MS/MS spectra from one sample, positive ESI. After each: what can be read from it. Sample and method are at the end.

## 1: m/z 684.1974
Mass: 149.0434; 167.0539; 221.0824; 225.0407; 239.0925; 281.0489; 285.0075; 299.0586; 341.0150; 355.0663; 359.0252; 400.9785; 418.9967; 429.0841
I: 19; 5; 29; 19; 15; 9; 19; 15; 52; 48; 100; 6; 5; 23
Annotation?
Likely siloxane background ion. Observed at 0.4 min.

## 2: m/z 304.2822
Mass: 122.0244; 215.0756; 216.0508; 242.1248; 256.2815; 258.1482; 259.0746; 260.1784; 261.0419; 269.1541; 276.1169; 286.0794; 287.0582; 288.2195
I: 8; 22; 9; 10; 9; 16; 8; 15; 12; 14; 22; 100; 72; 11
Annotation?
Ion formula C17H38NO3+; adduct and structure open. A better scan would help confirm this. Much of the strong signal is not assigned to this ion. Observed at 0.5 min.

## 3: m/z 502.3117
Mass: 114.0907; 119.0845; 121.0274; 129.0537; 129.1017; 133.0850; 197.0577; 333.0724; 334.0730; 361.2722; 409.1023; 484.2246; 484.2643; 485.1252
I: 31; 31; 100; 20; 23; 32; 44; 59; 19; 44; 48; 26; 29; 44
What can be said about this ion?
Ion formula probably C29H44NO6+. A better scan would help confirm this. Observed at 0.5 min.

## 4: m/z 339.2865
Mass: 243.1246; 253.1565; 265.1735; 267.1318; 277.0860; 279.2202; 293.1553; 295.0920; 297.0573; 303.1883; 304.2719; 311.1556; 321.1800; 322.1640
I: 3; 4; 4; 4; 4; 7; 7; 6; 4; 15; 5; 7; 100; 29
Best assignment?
Ion formula C21H39O3+; adduct and structure open. A better scan would help confirm this. Much of the strong signal is not assigned to this ion. Observed at 0.5 min.

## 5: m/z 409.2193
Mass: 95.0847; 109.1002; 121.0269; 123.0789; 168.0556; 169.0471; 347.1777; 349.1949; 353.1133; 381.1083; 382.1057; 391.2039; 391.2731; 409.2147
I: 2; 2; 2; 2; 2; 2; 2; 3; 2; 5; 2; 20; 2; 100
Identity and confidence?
Small ions: 109.1002 C8H13+, 95.0847 C7H11+. Observed at 0.6 min.

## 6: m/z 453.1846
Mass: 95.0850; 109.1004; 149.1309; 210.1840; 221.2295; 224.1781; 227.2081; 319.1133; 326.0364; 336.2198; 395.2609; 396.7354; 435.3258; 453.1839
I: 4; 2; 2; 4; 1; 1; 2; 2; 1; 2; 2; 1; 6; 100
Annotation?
Small ions: 149.1309 C11H17+, 109.1004 C8H13+, 95.0850 C7H11+. Observed at 0.8 min.

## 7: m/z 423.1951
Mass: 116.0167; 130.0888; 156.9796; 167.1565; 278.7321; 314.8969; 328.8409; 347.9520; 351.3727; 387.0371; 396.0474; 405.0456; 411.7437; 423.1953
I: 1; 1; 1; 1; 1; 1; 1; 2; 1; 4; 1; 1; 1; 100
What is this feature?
Ion formula C20H32NaO8+; adduct and structure open. Another ion of the same compound would help confirm this. Observed at 0.9 min.

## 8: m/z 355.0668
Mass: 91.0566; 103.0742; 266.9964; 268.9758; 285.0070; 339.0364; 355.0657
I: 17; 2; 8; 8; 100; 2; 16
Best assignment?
Likely siloxane background ion. Observed at 1.1 min.

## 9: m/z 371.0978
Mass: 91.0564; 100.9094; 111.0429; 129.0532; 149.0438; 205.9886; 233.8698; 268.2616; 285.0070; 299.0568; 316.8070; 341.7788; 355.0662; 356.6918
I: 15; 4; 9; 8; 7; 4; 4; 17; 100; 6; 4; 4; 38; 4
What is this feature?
Small ions: 129.0532 C6H9O3+, 111.0429 C6H7O2+. Observed at 1.2 min.

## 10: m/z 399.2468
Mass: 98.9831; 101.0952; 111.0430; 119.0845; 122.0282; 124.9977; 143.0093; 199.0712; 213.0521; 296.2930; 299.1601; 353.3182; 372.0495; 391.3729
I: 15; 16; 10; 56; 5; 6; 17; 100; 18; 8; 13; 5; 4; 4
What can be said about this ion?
[M+H]+ of C18H39O7P; best candidate, uncertain: Tri(butoxyethyl)phosphate, CCCCOCCOP(=O)(OCCOCCCC)OCCOCCCC. Observed at 1.2 min.
Annotated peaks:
  299.1601 = C12H28O6P+
  199.0712 = C6H16O5P+
  143.0093 = C2H8O5P+
  119.0845 = C9H11+
  111.0430 = C6H7O2+
  101.0952 = C6H13O+
  98.9831 = H4O4P+
Structure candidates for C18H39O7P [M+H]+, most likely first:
  Tri(butoxyethyl)phosphate, CCCCOCCOP(=O)(OCCOCCCC)OCCOCCCC 61%
  tris[1-(2-methylpropoxy)ethyl] phosphate, CC(C)COC(C)OP(=O)(OC(C)OCC(C)C)OC(C)OCC(C)C 5%
  tris[2-(2-methylpropoxy)ethyl] phosphate, CC(C)COCCOP(=O)(OCCOCC(C)C)OCCOCC(C)C 3%
  none of these 31%

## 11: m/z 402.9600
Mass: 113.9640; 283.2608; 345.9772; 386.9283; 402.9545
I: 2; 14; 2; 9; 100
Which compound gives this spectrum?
Likely inorganic or metal-containing ion. Observed at 1.2 min.

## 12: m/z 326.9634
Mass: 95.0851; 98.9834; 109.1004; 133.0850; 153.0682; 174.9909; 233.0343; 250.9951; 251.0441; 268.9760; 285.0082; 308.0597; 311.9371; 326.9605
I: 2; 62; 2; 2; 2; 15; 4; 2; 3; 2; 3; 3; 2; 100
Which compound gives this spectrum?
Not annotated. Observed at 1.4 min.

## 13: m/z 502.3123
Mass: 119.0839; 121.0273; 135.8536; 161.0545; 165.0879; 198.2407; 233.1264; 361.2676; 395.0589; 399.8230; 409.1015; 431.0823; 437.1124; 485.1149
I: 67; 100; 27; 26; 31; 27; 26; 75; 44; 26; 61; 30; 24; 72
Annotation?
Ion formula probably C29H44NO6+. A better scan would help confirm this. Observed at 1.4 min.

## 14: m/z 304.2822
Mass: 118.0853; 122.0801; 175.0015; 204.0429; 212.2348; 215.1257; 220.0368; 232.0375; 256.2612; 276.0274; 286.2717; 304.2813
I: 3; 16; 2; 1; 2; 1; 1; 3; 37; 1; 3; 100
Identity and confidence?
[M+H]+ of C17H37NO3; a weak lead is N,N-bis(2-hydroxyethyl)tridecan-1-amine oxide, CCCCCCCCCCCCC[N+]([O-])(CCO)CCO or something close to it. Observed at 1.5 min.
Annotated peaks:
  304.2813 = C17H38NO3+ (precursor)
  286.2717 = C17H36NO2+
  256.2612 = C16H34NO+
  212.2348 = C14H30N+
  122.0801 = C4H12NO3+
  118.0853 = C5H12NO2+
Structure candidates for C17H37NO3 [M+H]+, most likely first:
  N,N-bis(2-hydroxyethyl)tridecan-1-amine oxide, CCCCCCCCCCCCC[N+]([O-])(CCO)CCO 39%
  none of these 61%

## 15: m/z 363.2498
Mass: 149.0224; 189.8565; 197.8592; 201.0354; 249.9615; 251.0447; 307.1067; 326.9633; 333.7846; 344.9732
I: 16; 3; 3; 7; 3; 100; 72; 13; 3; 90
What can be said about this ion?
Ion formula probably C22H35O4+. Much of the strong signal is not assigned to this ion. Observed at 1.5 min.

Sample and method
Sample origin: Homo sapiens
Mass spectrometer: LTQ Orbitrap Velos
Preparation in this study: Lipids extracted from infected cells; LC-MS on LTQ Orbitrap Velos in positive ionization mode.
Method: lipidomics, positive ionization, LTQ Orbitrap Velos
Material: cells
Strain: 2B4
Treatment: icSARS-CoV delta ORF6 mutant infection
Dose: MOI 5
Time: 24 h post-infection
Data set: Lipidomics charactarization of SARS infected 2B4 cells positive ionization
Tags: proteomics
Repository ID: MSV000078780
